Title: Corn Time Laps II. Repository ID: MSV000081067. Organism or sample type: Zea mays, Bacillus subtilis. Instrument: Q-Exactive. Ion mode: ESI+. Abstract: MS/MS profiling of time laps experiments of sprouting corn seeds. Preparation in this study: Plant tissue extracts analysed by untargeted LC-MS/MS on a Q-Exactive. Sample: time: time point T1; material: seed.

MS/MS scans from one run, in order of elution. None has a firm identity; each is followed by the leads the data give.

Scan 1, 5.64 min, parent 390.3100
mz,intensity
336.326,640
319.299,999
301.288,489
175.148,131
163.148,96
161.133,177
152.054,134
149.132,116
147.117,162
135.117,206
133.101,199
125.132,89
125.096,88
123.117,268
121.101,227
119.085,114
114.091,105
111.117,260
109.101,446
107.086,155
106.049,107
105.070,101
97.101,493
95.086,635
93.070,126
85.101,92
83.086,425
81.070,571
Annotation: Small ions: 163.148 C12H19+, 161.133 C12H17+, 149.132 C11H17+, 147.117 C11H15+, 135.117 C10H15+, 133.101 C10H13+, 125.132 C9H17+, 123.117 C9H15+, 121.101 C9H13+, 119.085 C9H11+, 111.117 C8H15+, 109.101 C8H13+, 107.086 C8H11+, 105.070 C8H9+, 97.101 C7H13+, 95.086 C7H11+, 93.070 C7H9+, 85.101 C6H13+, 83.086 C6H11+, 81.070 C6H9+. No formula scored well. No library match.

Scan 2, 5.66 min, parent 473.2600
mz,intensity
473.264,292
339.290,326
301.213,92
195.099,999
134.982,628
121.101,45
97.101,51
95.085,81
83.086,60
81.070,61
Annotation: Tentatively CCCCCCCCC=CCCCCCCCC(=O)OCC(O)COP(=O)(O)OC or a related isomer (C22H43O7P, [M+Na]+). Class: Glycerophospholipids.
Chance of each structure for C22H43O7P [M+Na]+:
  0.35 CCCCCCCCC=CCCCCCCCC(=O)OCC(O)COP(=O)(O)OC
  0.25 CCCCCCCCC=CCCCCCCCC(=O)OC(CO)COP(=O)(O)OC
  0.40 none of these
Fragment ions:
  81.070 C6H9+
  83.086 C6H11+
  95.085 C7H11+
  97.101 C7H13+
  121.101 C9H13+
  134.982 CH5NaO4P+
  195.099 C9H16NaO3+
  339.290 C21H39O3+
  473.264 precursor

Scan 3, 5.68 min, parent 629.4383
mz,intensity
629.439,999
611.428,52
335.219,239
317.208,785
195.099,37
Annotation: Ion C36H62NaO7+, likely [M+Na]+ of C36H62O7; structure open. Class: Fatty Acyls.
Fragment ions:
  195.099 C9H16NaO3+
  317.208 C18H30NaO3+
  335.219 C18H32NaO4+
  611.428 C36H60NaO6+ (loss of H2O)
  629.439 precursor

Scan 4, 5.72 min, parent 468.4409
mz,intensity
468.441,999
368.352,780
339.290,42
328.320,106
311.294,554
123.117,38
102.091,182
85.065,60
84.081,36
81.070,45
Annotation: [M+H]+ of C29H57NO3; probably CCCCCCCCCCCCCCCCCC(=O)OCCN1C(C)(C)CC(O)CC1(C)C or a near isomer. Class: Fatty Acyls.
Chance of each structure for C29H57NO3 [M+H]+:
  0.71 CCCCCCCCCCCCCCCCCC(=O)OCCN1C(C)(C)CC(O)CC1(C)C
  0.29 none of these
Fragment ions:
  81.070 C6H9+
  84.081 C5H10N+
  85.065 C5H9O+
  102.091 C5H12NO+
  123.117 C9H15+
  311.294 C20H39O2+
  328.320 C20H42NO2+
  339.290 C21H39O3+
  368.352 C23H46NO2+
  468.441 precursor

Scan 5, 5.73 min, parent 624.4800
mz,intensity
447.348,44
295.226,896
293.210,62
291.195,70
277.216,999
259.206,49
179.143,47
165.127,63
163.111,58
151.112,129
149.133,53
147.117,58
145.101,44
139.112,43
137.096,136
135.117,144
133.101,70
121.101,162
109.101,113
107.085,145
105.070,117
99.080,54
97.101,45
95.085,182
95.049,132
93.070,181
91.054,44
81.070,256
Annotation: Best ion formula, uncertain: C36H66NO7+.
Fragment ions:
  81.070 C6H9+
  91.054 C7H7+
  93.070 C7H9+
  95.049 C6H7O+
  95.085 C7H11+
  97.101 C7H13+
  99.080 C6H11O+
  105.070 C8H9+
  107.085 C8H11+
  109.101 C8H13+
  121.101 C9H13+
  133.101 C10H13+
  135.117 C10H15+
  137.096 C9H13O+
  139.112 C9H15O+
  145.101 C11H13+
  147.117 C11H15+
  149.133 C11H17+
  151.112 C10H15O+
  163.111 C11H15O+
  165.127 C11H17O+
  179.143 C12H19O+
  259.206 C18H27O+
  277.216 C18H29O2+
  291.195 C18H27O3+
  293.210 C18H29O3+
  295.226 C18H31O3+
  447.348 C28H47O4+

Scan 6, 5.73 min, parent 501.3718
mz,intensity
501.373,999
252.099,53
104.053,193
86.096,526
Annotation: Best ion formula, uncertain: C27H53N2O4S+.
Chance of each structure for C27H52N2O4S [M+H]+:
  0.10 CCCCCCCCCCCCCCCC(=O)NC(CC(C)C)C(=O)NC(CCSC)C(=O)O (in silico)
  0.90 none of these
Fragment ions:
  86.096 C5H12N+
  104.053 C4H10NS+
  501.373 precursor

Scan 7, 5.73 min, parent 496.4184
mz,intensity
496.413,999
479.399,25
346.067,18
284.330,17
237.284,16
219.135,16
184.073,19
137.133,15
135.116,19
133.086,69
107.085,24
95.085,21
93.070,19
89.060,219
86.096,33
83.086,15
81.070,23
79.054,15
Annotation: Small ions: 137.133 C10H17+, 107.085 C8H11+, 95.085 C7H11+, 93.070 C7H9+, 89.060 C4H9O2+, 86.096 C5H12N+, 83.086 C6H11+, 81.070 C6H9+, 79.054 C6H7+. Often a marker: 89.060 (polyethylene glycol unit); isomers are possible. No formula scored well. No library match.

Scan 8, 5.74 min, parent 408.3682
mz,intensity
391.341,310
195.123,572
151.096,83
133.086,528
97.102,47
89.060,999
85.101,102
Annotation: Tentatively 2-[2-[2-(2-tetradecoxyethoxy)ethoxy]ethoxy]ethanol, CCCCCCCCCCCCCCOCCOCCOCCOCCO or a related isomer (C22H46O5, [M+NH4]+). Class: Organooxygen compounds.
Chance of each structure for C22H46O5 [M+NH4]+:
  0.68 2-[2-[2-(2-tetradecoxyethoxy)ethoxy]ethoxy]ethanol, CCCCCCCCCCCCCCOCCOCCOCCOCCO
  0.32 none of these
Fragment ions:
  85.101 C6H13+
  97.102 C7H13+
  151.096 C6H15O4+
  195.123 C8H19O5+
  391.341 C22H47O5+ (loss of NH3)

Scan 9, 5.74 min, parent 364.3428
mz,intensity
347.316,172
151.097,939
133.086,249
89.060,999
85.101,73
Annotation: Tentatively 2-[2-(2-tetradecoxyethoxy)ethoxy]ethanol, CCCCCCCCCCCCCCOCCOCCOCCO or a related isomer (C20H42O4, [M+NH4]+). Class: Organooxygen compounds.
Chance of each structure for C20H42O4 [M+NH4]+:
  0.61 2-[2-(2-tetradecoxyethoxy)ethoxy]ethanol, CCCCCCCCCCCCCCOCCOCCOCCO
  0.39 none of these
Fragment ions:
  85.101 C6H13+
  151.097 C6H15O4+
  347.316 C20H43O4+ (loss of NH3)

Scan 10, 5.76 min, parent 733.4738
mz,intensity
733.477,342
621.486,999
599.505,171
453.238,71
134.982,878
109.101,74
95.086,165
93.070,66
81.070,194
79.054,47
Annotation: Best ion formula, uncertain: C40H71NaO8P+. Class: Glycerophospholipids.
Fragment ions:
  79.054 C6H7+
  81.070 C6H9+
  93.070 C7H9+
  95.086 C7H11+
  109.101 C8H13+
  134.982 CH5NaO4P+
  733.477 precursor

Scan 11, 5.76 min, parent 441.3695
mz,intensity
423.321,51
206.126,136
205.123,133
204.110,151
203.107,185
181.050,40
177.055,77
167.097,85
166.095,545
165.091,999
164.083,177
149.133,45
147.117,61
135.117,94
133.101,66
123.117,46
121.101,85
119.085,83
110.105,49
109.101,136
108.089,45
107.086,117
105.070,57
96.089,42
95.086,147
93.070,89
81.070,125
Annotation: Best ion formula, uncertain: C30H49O2+. This scan alone may not settle the call.
Chance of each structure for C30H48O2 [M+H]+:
  0.16 Ganodermadiol, CC(=CCCC(C)C1CCC2(C)C3=CCC4C(C)(CCC(O)C4(C)C)C3=CCC12C)CO
  0.84 none of these
Fragment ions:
  81.070 C6H9+
  93.070 C7H9+
  95.086 C7H11+
  105.070 C8H9+
  107.086 C8H11+
  109.101 C8H13+
  119.085 C9H11+
  121.101 C9H13+
  123.117 C9H15+
  133.101 C10H13+
  135.117 C10H15+
  147.117 C11H15+
  149.133 C11H17+
  164.083 C10H12O2+•
  165.091 C10H13O2+
  203.107 C13H15O2+
  205.123 C13H17O2+

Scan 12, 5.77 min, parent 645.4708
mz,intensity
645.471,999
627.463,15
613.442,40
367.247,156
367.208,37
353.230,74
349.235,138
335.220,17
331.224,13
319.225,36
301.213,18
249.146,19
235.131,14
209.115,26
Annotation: Ion C37H66NaO7+, likely [M+Na]+ of C37H66O7; structure open.
Fragment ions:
  209.115 C10H18NaO3+
  235.131 C12H20NaO3+
  249.146 C13H22NaO3+
  301.213 C18H30NaO2+
  331.224 C19H32NaO3+
  367.208 C18H32NaO6+
  613.442 C36H62NaO6+ (loss of CH4O)
  627.463 C37H64NaO6+ (loss of H2O)
  645.471 precursor

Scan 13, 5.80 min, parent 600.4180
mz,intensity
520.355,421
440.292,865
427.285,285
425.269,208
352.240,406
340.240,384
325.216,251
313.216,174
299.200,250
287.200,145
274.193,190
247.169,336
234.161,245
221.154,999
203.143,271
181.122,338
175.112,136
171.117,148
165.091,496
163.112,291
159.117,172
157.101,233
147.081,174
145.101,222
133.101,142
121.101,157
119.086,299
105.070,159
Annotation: Small ions: 171.117 C13H15+, 159.117 C12H15+, 157.101 C12H13+, 145.101 C11H13+, 133.101 C10H13+, 121.101 C9H13+, 119.086 C9H11+, 105.070 C8H9+. Ranked ion formulas (unconfirmed): C36H59NO4P+, score 0.13. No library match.

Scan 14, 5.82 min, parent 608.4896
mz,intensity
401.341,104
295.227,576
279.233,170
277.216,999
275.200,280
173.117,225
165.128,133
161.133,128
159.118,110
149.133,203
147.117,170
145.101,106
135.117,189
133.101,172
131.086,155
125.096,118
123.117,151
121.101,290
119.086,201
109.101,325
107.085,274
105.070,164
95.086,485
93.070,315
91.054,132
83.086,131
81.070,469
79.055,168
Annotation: Best ion formula, uncertain: C36H66NO6+.
Fragment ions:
  79.055 C6H7+
  81.070 C6H9+
  83.086 C6H11+
  91.054 C7H7+
  93.070 C7H9+
  95.086 C7H11+
  105.070 C8H9+
  107.085 C8H11+
  109.101 C8H13+
  119.086 C9H11+
  121.101 C9H13+
  123.117 C9H15+
  125.096 C8H13O+
  131.086 C10H11+
  133.101 C10H13+
  135.117 C10H15+
  145.101 C11H13+
  147.117 C11H15+
  149.133 C11H17+
  159.118 C12H15+
  161.133 C12H17+
  165.128 C11H17O+
  173.117 C9H17O3+
  275.200 C18H27O2+
  277.216 C18H29O2+
  279.233 C18H31O2+
  295.227 C18H31O3+
  401.341 C27H45O2+

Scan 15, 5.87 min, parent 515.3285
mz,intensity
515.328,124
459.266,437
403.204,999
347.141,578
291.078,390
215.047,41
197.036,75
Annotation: Ion C31H48O4P+, likely [M+H]+ of C31H47O4P; structure open.
Fragment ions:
  197.036 C9H10O3P+
  215.047 C9H12O4P+
  291.078 C15H16O4P+
  347.141 C19H24O4P+
  403.204 C23H32O4P+
  459.266 C27H40O4P+ (loss of C4H8)
  515.328 precursor

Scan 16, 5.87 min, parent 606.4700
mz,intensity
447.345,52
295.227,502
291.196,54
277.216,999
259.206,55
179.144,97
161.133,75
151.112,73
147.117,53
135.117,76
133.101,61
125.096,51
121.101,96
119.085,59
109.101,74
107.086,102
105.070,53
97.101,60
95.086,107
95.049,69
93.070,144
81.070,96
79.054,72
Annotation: Tentatively the lipid FA 18:3;O (C18H30O3, [2M+NH4]+). This ion alone may not settle the call.
Fragment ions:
  79.054 C6H7+
  81.070 C6H9+
  93.070 C7H9+
  95.049 C6H7O+
  95.086 C7H11+
  97.101 C7H13+
  105.070 C8H9+
  107.086 C8H11+
  109.101 C8H13+
  119.085 C9H11+
  121.101 C9H13+
  125.096 C8H13O+
  133.101 C10H13+
  135.117 C10H15+
  147.117 C11H15+
  151.112 C10H15O+
  161.133 C12H17+
  179.144 C12H19O+
  259.206 C18H27O+
  277.216 C18H29O2+
  291.196 C18H27O3+
  295.227 C18H31O3+
  447.345 C28H47O4+

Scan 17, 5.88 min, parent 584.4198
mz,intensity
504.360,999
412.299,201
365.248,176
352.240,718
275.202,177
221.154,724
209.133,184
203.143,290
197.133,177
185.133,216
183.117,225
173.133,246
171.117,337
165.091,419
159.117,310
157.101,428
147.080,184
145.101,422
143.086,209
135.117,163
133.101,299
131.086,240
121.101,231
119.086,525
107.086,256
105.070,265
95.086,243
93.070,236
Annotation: Small ions: 173.133 C13H17+, 171.117 C13H15+, 159.117 C12H15+, 157.101 C12H13+, 145.101 C11H13+, 143.086 C11H11+, 135.117 C10H15+, 133.101 C10H13+, 131.086 C10H11+, 121.101 C9H13+, 119.086 C9H11+, 107.086 C8H11+, 105.070 C8H9+, 95.086 C7H11+, 93.070 C7H9+. No formula scored well. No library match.

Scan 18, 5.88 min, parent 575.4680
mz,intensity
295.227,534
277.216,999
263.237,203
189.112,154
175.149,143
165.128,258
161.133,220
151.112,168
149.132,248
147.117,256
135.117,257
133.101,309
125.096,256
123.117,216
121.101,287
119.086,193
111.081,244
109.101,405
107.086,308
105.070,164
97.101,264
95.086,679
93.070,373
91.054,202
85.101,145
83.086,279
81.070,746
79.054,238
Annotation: Best ion formula, uncertain: C36H63O5+.
Fragment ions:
  79.054 C6H7+
  81.070 C6H9+
  83.086 C6H11+
  85.101 C6H13+
  91.054 C7H7+
  93.070 C7H9+
  95.086 C7H11+
  97.101 C7H13+
  105.070 C8H9+
  107.086 C8H11+
  109.101 C8H13+
  111.081 C7H11O+
  119.086 C9H11+
  121.101 C9H13+
  123.117 C9H15+
  125.096 C8H13O+
  133.101 C10H13+
  135.117 C10H15+
  147.117 C11H15+
  149.132 C11H17+
  151.112 C10H15O+
  161.133 C12H17+
  165.128 C11H17O+
  175.149 C13H19+
  189.112 C9H17O4+
  263.237 C18H31O+
  277.216 C18H29O2+
  295.227 C18H31O3+

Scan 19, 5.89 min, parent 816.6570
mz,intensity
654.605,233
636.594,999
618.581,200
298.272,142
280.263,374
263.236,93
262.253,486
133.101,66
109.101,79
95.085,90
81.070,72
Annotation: Tentatively the lipid HexCer 40:1;O4 (C46H89NO10, [M+H]+).
Fragment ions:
  81.070 C6H9+
  95.085 C7H11+
  109.101 C8H13+
  133.101 C10H13+
  262.253 C18H32N+
  263.236 C18H31O+
  280.263 C18H34NO+
  298.272 C18H36NO2+
  618.581 C40H76NO3+
  636.594 C40H78NO4+
  654.605 C40H80NO5+
